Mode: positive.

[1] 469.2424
strong (>30%): 469.2415 [C24H37O9+ (precursor)] 125.0961 [C8H13O+] 97.1012 [C7H13+]
medium (5-30%): 133.1010 [C10H13+] 189.1119 [C9H17O4+] 225.1108 227.1278 [C12H19O4+] 93.0699 [C7H9+] 107.0855 [C8H11+] 211.0938
Result: Tentative composition C24H37O9+. Estimated probability 0.57. Elutes at 4.1 min.

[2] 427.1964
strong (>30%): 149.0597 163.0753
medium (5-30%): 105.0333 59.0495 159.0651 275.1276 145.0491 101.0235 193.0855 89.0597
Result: Tentative formulas, best first: C21H31O9+ 0.86. If right, neutral C21H30O9, [M+H]+. If C21H31O9+: main product ions: 275.1276 C16H19O4+, 193.0855 C11H13O3+, 163.0753 C10H11O2+, 159.0651 C7H11O4+, 149.0597 C9H9O2+, 145.0491 C6H9O4+, 105.0333 C7H5O+, 101.0235 C4H5O3+, 89.0597 C4H9O2+, 59.0495 C3H7O+. Elutes at 4.1 min.

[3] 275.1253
strong (>30%): 275.1253 [C14H20NaO4+ (precursor)] 179.1064 [C11H15O2+] 147.1167 [C11H15+]
medium (5-30%): 133.1011 [C10H13+] 105.0698 [C8H9+] 119.0855 [C9H11+] 257.1897 161.0959 [C11H13O+] 145.1012 [C11H13+] 159.1171 [C12H15+]
Result: Tentative composition C14H20NaO4+. Estimated probability 0.69. Elutes at 4.2 min.

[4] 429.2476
strong (>30%): 133.0648 [C9H9O+]
medium (5-30%): 125.0962 [C8H13O+] 97.1012 [C7H13+] 429.2445 [C22H37O8+ (precursor)] 139.1117 [C9H15O+] 121.1012 [C9H13+] 189.1118 [C9H17O4+] 149.0598 [C9H9O2+] 203.1275 [C10H19O4+] 93.0699 [C7H9+]
Result: Likely formula C22H36O8 ([M+H]+, ion C22H37O8+). This scan alone may not settle the call. Estimated probability 0.70. Elutes at 4.2 min.

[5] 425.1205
strong (>30%): 425.1203 [C21H22NaO8+ (precursor)]
medium (5-30%): 149.0597 [C9H9O2+] 163.1118 [C11H15O+] 227.1283 107.0855 [C8H11+] 71.0493 [C4H7O+] 135.1169 [C10H15+]
weak (<5%): 105.0335 [C7H5O+] 93.0695 [C7H9+] 147.1174 [C11H15+]
Result: Tentative composition C21H22NaO8+. This scan alone may not settle the call. Estimated probability 0.77. Elutes at 4.2 min.

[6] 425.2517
strong (>30%): 425.2528 [C23H37O7+ (precursor)] 227.1276 [C12H19O4+] 149.0597 [C9H9O2+] 163.1117 [C11H15O+] 135.1169 [C10H15+]
medium (5-30%): 95.0855 [C7H11+] 107.0855 [C8H11+] 145.1009 [C11H13+] 55.0547 [C4H7+] 97.1012 [C7H13+]
Result: Likely formula C23H36O7 ([M+H]+, ion C23H37O7+). Estimated probability 0.73. Elutes at 4.2 min.

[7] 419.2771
strong (>30%): 419.2777 [C23H40NaO5+ (precursor)]
medium (5-30%): 361.2357 [C20H34NaO4+] 125.0965 [C8H13O+] 149.0599 [C9H9O2+] 81.0704 [C6H9+]
weak (<5%): 401.2697 109.1012 [C8H13+] 151.1116 [C10H15O+] 255.7952 209.1567
Result: [M+Na]+ of C23H40O5; best candidate, uncertain: CC1CCC2C3(C)COC(C)(C)OC3CCC2(C)C12CCC(CO)(CCO)O2. Estimated probability 0.57. Elutes at 4.2 min.
Structure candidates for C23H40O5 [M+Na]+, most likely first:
  CC1CCC2C3(C)COC(C)(C)OC3CCC2(C)C12CCC(CO)(CCO)O2 (0.57)
  something else (0.43)

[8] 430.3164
strong (>30%): 125.0959 [C8H13O+] 377.2705 395.2793 [C23H39O5+]
medium (5-30%): 359.2574 [C23H35O3+] 127.1117 [C8H15O+] 189.1276 [C13H17O+] 221.1535 [C14H21O2+] 165.1278 [C11H17O+] 109.1011 [C8H13+] 123.0803 [C8H11O+]
Result: Likely formula C23H40O6 ([M+NH4]+, ion C23H44NO6+). Estimated probability 0.89. Elutes at 4.3 min.

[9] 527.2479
strong (>30%): 95.0491 [C6H7O+] 227.1429 [C16H19O+] 169.1012 [C13H13+] 143.0854 [C11H11+] 129.0698 [C10H9+]
medium (5-30%): 141.0699 [C11H9+] 117.0700 [C9H9+] 185.1321 [C14H17+] 91.0543 [C7H7+] 79.0544 [C6H7+]
Result: Likely formula C26H38O11 ([M+H]+, ion C26H39O11+). Estimated probability 0.89. Elutes at 4.3 min.

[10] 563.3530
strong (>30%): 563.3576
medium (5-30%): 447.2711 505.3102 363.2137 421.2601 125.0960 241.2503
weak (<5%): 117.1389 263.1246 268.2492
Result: Tentative composition C30H52NaO8+. This scan alone may not settle the call. Elutes at 4.3 min.

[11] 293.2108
strong (>30%): 293.2110 [C18H29O3+ (precursor)] 123.0417
medium (5-30%): 93.0698 [C7H9+] 275.2005 [C18H27O2+] 81.0700 [C6H9+] 151.1117 [C10H15O+] 137.0599 [C8H9O2+] 67.0546 [C5H7+] 183.0992 127.1117 [C8H15O+]
Result: Ion formula C18H29O3+; adduct and structure open. Estimated probability 0.99. Elutes at 4.3 min.

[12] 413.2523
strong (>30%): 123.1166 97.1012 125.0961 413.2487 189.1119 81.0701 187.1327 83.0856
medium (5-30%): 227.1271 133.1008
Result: Tentative formulas, best first: C22H37O7+ 0.66. If right, neutral C22H36O7, [M+H]+. If C22H37O7+: assigned ions: 227.1271 C12H19O4+, 189.1119 C9H17O4+, 187.1327 C10H19O3+, 133.1008 C10H13+, 125.0961 C8H13O+, 123.1166 C9H15+, 97.1012 C7H13+, 83.0856 C6H11+, 81.0701 C6H9+. Elutes at 4.3 min.

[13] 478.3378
strong (>30%): 316.2844 [C18H38NO3+] 60.0448 [C2H6NO+]
medium (5-30%): 478.3376 [C24H48NO8+ (precursor)] 280.2634 [C18H34NO+] 298.2733 [C18H36NO2+] 163.0390 [C9H7O3+] 149.0599 [C9H9O2+] 206.1031 [C8H16NO5+] 85.0284 [C4H5O2+] 127.0391 [C6H7O3+]
Result: Tentatively the lipid HexCer 18:0;O2 (C24H47NO8, [M+H]+). Estimated probability 0.60. Elutes at 4.4 min.

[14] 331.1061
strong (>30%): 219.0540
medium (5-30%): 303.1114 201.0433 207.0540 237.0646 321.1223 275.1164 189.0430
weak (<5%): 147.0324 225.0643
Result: Reads as metal adduct ion. Estimated probability 0.88. Elutes at 4.4 min.

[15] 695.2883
strong (>30%): 253.1590 [C18H21O+] 169.1011 [C13H13+] 131.0855 [C10H11+] 67.0546 [C5H7+] 695.2905 [C32H48NaO15+ (precursor)] 91.0543 [C7H7+]
medium (5-30%): 141.0702 [C11H9+] 129.0703 [C10H9+] 95.0492 [C6H7O+] 143.0856 [C11H11+]
Result: Likely formula C32H48O15 ([M+Na]+, ion C32H48NaO15+). This ion alone may not settle the call. Estimated probability 0.76. Elutes at 4.4 min.

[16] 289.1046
strong (>30%): 289.1050 [C14H18NaO5+ (precursor)]
medium (5-30%): 90.9767 243.1746 177.0908 [C11H13O2+] 135.0805 [C9H11O+] 133.1011 [C10H13+] 145.1011 [C11H13+] 81.0700 [C6H9+] 271.1691 79.0545 [C6H7+]
Result: Likely formula C14H18O5 ([M+Na]+, ion C14H18NaO5+). Estimated probability 0.84. Elutes at 4.4 min.

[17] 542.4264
strong (>30%): 89.0597 [C4H9O2+] 133.0860 [C6H13O3+] 69.0702 [C5H9+] 97.1013 [C7H13+] 111.1169 [C8H15+]
medium (5-30%): 83.0857 [C6H11+] 327.2009 [C14H31O8+] 177.1124 [C8H17O4+] 125.1327 [C9H17+] 57.0704 [C4H9+]
Result: Likely formula C27H56O9 ([M+NH4]+, ion C27H60NO9+). Class: Organooxygen compounds. Estimated probability 0.98. Elutes at 4.5 min.
Structure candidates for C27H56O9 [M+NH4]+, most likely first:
  CCCCCCCCCCCC(O)COCCOCCOCCOCCOCCOCCOCCO (in silico) (0.09)
  CCCCCCCCCCCCOCOCCOCCOCCOCCOCCOCCOCCO (0.05)
  something else (0.86)

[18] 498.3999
strong (>30%): 89.0597 [C4H9O2+] 133.0858 [C6H13O3+] 69.0702 [C5H9+] 111.1171 [C8H15+] 283.1740 [C12H27O7+]
medium (5-30%): 83.0857 [C6H11+] 463.3629 [C25H51O7+] 97.1012 [C7H13+] 177.1123 [C8H17O4+] 57.0705 [C4H9+]
Result: [M+NH4]+ of C25H52O8; a weak lead is CCCCCCCCCCCOCCOCCOCCOCCOCCOCCOCCO or something close to it. Estimated probability 0.51. Elutes at 4.5 min.
Structure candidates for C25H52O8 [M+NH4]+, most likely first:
  CCCCCCCCCCCC(O)COCCOCCOCCOCCOCCOCCO (in silico) (0.10)
  CCCCCCCCCCCOCCOCCOCCOCCOCCOCCOCCO (0.04)
  something else (0.86)

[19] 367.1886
strong (>30%): 135.0206 [C4H8O3P+]
medium (5-30%): 191.0832 [C8H16O3P+] 153.0312 [C4H10O4P+] 247.1458 [C12H24O3P+] 195.0417 [C6H12O5P+] 251.1045 [C10H20O5P+] 307.1667 [C14H28O5P+]
weak (<5%): 71.0495 180.9899
Result: Likely formula C16H31O7P ([M+H]+, ion C16H32O7P+). This ion alone may not settle the call. Estimated probability 0.83. Elutes at 4.5 min.

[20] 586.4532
strong (>30%): 89.0599 [C4H9O2+] 133.0859 [C6H13O3+] 69.0702 [C5H9+]
medium (5-30%): 97.1013 [C7H13+] 177.1124 [C8H17O4+] 111.1170 [C8H15+] 83.0857 [C6H11+] 125.1326 [C9H17+] 371.2284 [C16H35O9+] 87.0441 [C4H7O2+]
Result: [M+NH4]+ of C29H60O10; a weak lead is CCCCCCCCCCCOCCOCCOCCOCCOCCOCCOCCOCCOCCO or something close to it. Estimated probability 0.52. Elutes at 4.5 min.
Structure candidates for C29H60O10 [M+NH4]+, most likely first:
  CCCCCCCCCCCC(O)COCCOCCOCCOCCOCCOCCOCCOCCO (in silico) (0.11)
  CCCCCCCCCCCOCCOCCOCCOCCOCCOCCOCCOCCOCCO (0.05)
  something else (0.84)

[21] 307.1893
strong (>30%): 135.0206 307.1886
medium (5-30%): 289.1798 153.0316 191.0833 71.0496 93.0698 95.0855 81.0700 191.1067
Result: Tentative composition C18H27O4+. This scan alone may not settle the call. Much of the strong signal is not assigned to this ion. Elutes at 4.5 min.

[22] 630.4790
strong (>30%): 89.0598 [C4H9O2+] 133.0860 [C6H13O3+] 69.0702 [C5H9+]
medium (5-30%): 97.1012 [C7H13+] 111.1169 [C8H15+] 59.0497 [C3H7O+] 83.0858 [C6H11+] 177.1122 [C8H17O4+] 131.0703 [C6H11O3+] 71.0858 [C5H11+]
Result: [M+NH4]+ of C31H64O11; a weak lead is CCCCCCCCCCCOCCOCCOCCOCCOCCOCCOCCOCCOCCOCCO or something close to it. Estimated probability 0.52. Elutes at 4.5 min.
Structure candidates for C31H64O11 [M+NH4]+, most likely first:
  CCCCCCCCCCCC(O)COCCOCCOCCOCCOCCOCCOCCOCCOCCO (in silico) (0.07)
  CCCCCCCCCCCOCCOCCOCCOCCOCCOCCOCCOCCOCCOCCO (0.03)
  something else (0.90)

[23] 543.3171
strong (>30%): 125.0962 [C8H13O+] 189.1118 [C9H17O4+] 97.1012 [C7H13+] 83.0858 [C6H11+] 89.0597 [C4H9O2+] 175.0965 [C8H15O4+] 111.0803 [C7H11O+] 133.0860 [C6H13O3+] 107.0858 [C8H11+] 69.0703 [C5H9+]
Result: Tentative composition C28H47O10+. This scan alone may not settle the call. Estimated probability 0.80. Elutes at 4.5 min.

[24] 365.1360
strong (>30%): 365.1366 [C20H22NaO5+ (precursor)]
medium (5-30%): 180.9899 235.0371 [C13H8NaO3+] 127.1117 [C8H15O+] 55.0547 [C4H7+] 109.1013 [C8H13+] 107.0855 [C8H11+] 71.0858 [C5H11+] 249.1482 95.0856 [C7H11+]
Result: Tentative composition C20H22NaO5+. Estimated probability 0.63. Elutes at 4.5 min.

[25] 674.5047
strong (>30%): 89.0598 [C4H9O2+] 133.0862 [C6H13O3+]
medium (5-30%): 69.0702 [C5H9+] 97.1015 [C7H13+] 83.0858 [C6H11+] 177.1126 [C8H17O4+] 87.0440 [C4H7O2+] 111.1169 [C8H15+] 125.1327 [C9H17+] 81.0701 [C6H9+]
Result: [M+NH4]+ of C33H68O12; a weak lead is CCCCCCCCCCCOCCOCCOCCOCCOCCOCCOCCOCCOCCOCCOCCO or something close to it. Estimated probability 0.51. Elutes at 4.5 min.

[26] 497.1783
strong (>30%): 497.1776 [C25H30NaO9+ (precursor)]
medium (5-30%): 129.0520 [C4H10NaO3+] 277.0675 [C12H14NaO6+] 89.0596 [C4H9O2+]
weak (<5%): 95.0854 [C7H11+] 123.1168 [C9H15+] 233.0774 [C11H14NaO4+] 105.0334 [C7H5O+] 109.1009 [C8H13+] 57.0704 [C4H9+]
Result: Likely formula C25H30O9 ([M+Na]+, ion C25H30NaO9+). Estimated probability 0.72. Elutes at 4.5 min.

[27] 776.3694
strong (>30%): 279.1746 [C20H23O+] 339.1954 [C22H27O3+] 95.0490 [C6H7O+]
medium (5-30%): 91.0541 [C7H7+] 221.1326 [C17H17+] 117.0699 [C9H9+] 195.1173 [C15H15+] 93.0702 [C7H9+] 129.0696 [C10H9+] 105.0699 [C8H9+]
Result: Likely formula C36H54O17 ([M+NH4]+, ion C36H58NO17+). Estimated probability 0.85. Elutes at 4.6 min.

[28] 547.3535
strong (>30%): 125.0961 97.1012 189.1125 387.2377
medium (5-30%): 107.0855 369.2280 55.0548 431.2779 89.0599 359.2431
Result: Fragments with one fitting formula: 125.0961 C8H13O+, 107.0855 C8H11+, 97.1012 C7H13+, 89.0599 C4H9O2+, 55.0548 C4H7+. Possible markers: 89.0599 (polyethylene glycol unit). Elutes at 4.6 min.

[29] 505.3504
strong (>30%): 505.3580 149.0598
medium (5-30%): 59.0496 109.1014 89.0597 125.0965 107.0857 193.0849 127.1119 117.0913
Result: Tentative formulas, best first: C30H49O6+ 0.76. If C30H49O6+: assigned ions: 149.0598 C9H9O2+, 127.1119 C8H15O+, 125.0965 C8H13O+, 117.0913 C6H13O2+, 109.1014 C8H13+, 107.0857 C8H11+, 59.0496 C3H7O+. Elutes at 4.6 min.

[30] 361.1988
strong (>30%): 361.1989 [C19H30NaO5+ (precursor)]
medium (5-30%): 127.1118 [C8H15O+] 125.0961 [C8H13O+] 245.0791 [C12H14NaO4+] 95.0856 [C7H11+] 93.0694 [C7H9+] 107.0862 [C8H11+] 155.1065 [C9H15O2+] 121.1012 [C9H13+] 109.1013 [C8H13+]
Result: Tentative composition C19H30NaO5+. This scan alone may not settle the call. Estimated probability 0.71. Elutes at 4.6 min.

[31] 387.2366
strong (>30%): 125.0962 [C8H13O+] 97.1012 [C7H13+] 341.1305 172.9427 190.9532 189.1119 [C9H17O4+] 387.2403 [C20H35O7+ (precursor)] 83.0856 [C6H11+] 55.0547 [C4H7+]
medium (5-30%): 107.0855 [C8H11+]
Result: Ion formula C20H35O7+; adduct and structure open. This scan alone may not settle the call. Estimated probability 0.93. Elutes at 4.6 min.

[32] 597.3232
strong (>30%): 597.3236 [C29H50NaO11+ (precursor)] 409.2189 [C20H34NaO7+] 211.0938 [C9H16NaO4+]
medium (5-30%): 97.1013 [C7H13+] 125.0964 [C8H13O+] 227.1276 [C12H19O4+] 189.1125 [C9H17O4+] 183.0989 [C8H16NaO3+] 437.2122 107.0853 [C8H11+]
Result: Tentative composition C29H50NaO11+. Elutes at 4.7 min.

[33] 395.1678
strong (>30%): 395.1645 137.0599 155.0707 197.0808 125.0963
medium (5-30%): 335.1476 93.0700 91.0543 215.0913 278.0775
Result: Neutral losses: C2H4O2 to 335.1476. Fragments with one fitting formula: 155.0707 C8H11O3+, 137.0599 C8H9O2+, 125.0963 C8H13O+, 93.0700 C7H9+, 91.0543 C7H7+. Possible markers: 91.0543 (benzyl or tropylium). Tentative formulas, best first: C18H28NaO8+ 0.23. Elutes at 4.7 min.

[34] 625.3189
strong (>30%): 211.0942 [C9H16NaO4+] 625.3193 [C30H50NaO12+ (precursor)] 437.2148 [C21H34NaO8+] 227.1278 [C12H19O4+] 125.0961 [C8H13O+] 97.1012 [C7H13+]
medium (5-30%): 189.1123 [C9H17O4+] 311.1260 337.2354 [C18H34NaO4+] 83.0857 [C6H11+]
Result: Tentative composition C30H50NaO12+. Elutes at 4.7 min.

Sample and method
Sample origin: Homo sapiens
MS platform: Q Exactive
Study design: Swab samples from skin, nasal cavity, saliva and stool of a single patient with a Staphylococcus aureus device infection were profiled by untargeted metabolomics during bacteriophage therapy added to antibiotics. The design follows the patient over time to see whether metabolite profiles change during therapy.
Run details: extract: ethanol-water (1:1); time: day 7; treatment: bacteriophage therapy with antibiotics; clinical group: Staphylococcus aureus device infection; method: C18 reverse phase, positive ESI, Q Exactive; material: nasal cavity swab
Project: Bacteriophage
Tags: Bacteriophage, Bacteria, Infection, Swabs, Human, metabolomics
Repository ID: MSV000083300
